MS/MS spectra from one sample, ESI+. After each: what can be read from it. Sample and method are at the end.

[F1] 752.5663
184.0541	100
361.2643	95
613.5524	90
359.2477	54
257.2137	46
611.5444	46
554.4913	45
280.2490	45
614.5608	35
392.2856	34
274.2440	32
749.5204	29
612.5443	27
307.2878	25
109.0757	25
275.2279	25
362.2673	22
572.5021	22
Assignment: Precursor loses C2H8NO4P to 611.5444, C6H12O6 to 572.5021. Fragments with one fitting formula: 109.0757 C6H9N2+. No confident formula. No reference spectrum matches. RT = 9.4 min

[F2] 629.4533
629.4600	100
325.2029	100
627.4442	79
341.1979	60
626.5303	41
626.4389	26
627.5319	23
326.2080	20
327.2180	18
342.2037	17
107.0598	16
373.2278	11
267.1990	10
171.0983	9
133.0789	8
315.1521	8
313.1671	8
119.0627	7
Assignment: Fragments with one fitting formula: 107.0598 C6H7N2+. No confident formula. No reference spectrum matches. RT = 9.6 min

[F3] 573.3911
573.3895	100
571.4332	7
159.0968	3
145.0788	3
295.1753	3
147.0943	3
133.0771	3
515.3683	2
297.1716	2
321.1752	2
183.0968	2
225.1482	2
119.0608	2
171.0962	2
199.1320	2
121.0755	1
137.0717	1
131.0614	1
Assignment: Fragments with one fitting formula: 119.0608 C7H7N2+. No confident formula. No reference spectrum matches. RT = 9.7 min

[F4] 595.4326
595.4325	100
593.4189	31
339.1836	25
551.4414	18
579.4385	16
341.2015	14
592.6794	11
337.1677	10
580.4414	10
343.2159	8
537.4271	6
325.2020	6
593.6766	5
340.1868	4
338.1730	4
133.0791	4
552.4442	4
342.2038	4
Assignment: Precursor loses CO2 to 551.4414. No confident formula. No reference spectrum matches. RT = 9.8 min

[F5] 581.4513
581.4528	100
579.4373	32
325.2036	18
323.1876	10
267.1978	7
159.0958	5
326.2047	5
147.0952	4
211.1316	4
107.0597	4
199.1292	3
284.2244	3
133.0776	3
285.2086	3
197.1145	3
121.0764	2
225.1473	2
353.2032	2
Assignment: No confident formula. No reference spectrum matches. RT = 9.9 min

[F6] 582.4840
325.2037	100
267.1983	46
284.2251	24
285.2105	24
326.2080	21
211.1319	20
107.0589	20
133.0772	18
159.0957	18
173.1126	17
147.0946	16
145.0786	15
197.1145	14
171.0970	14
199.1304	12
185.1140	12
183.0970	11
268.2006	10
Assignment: No confident formula. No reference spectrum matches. RT = 9.9 min

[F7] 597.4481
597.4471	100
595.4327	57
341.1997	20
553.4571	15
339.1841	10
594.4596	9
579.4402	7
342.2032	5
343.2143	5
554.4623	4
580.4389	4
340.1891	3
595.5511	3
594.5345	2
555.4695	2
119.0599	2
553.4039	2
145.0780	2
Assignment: Precursor loses CO2 to 553.4571. Tentative formulas, best first: C33H61N2O7+ (score 0.80, explains 38%). The first would be C33H60N2O7 as [M+H]+. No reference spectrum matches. RT = 10.0 min

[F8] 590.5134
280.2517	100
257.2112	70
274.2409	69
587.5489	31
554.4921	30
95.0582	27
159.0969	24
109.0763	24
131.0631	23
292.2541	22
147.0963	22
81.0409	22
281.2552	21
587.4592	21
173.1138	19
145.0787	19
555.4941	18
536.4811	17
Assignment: Precursor loses 2 H2O to 554.4921, 3 H2O to 536.4811. Fragments with one fitting formula: 109.0763 C6H9N2+. No confident formula. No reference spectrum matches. RT = 10.1 min

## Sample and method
Organism or sample type: Sarcophyton glaucum
Instrument: maXis
Method: C18 reverse phase, ESI positive, maXis
Setting: marine, 5-30 m depth
Extract: dichloromethane-methanol (1:1)
Material: soft coral, dried
Title: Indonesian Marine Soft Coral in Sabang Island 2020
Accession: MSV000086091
